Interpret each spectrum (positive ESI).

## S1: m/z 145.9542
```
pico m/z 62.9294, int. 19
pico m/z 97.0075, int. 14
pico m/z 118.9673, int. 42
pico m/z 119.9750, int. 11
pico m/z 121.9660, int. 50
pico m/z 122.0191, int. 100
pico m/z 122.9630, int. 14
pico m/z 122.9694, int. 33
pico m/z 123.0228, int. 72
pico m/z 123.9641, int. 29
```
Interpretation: Likely inorganic or metal-containing ion. Eluted at 12.1 min.

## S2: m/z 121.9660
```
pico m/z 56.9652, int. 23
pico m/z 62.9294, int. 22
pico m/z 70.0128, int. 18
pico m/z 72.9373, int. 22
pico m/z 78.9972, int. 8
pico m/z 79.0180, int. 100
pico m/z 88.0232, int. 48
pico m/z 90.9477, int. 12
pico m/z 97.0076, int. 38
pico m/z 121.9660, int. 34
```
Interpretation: Likely inorganic or metal-containing ion. A better scan would help confirm this. Eluted at 12.1 min.

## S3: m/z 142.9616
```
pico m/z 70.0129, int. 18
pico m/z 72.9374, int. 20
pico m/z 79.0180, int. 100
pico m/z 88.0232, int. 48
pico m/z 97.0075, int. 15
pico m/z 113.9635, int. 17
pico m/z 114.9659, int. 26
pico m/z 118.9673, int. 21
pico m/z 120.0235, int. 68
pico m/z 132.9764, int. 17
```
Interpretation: Likely inorganic or metal-containing ion. Eluted at 12.1 min.

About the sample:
Source given for the study: environmental samples
Mass spectrometer: Q Exactive
Method: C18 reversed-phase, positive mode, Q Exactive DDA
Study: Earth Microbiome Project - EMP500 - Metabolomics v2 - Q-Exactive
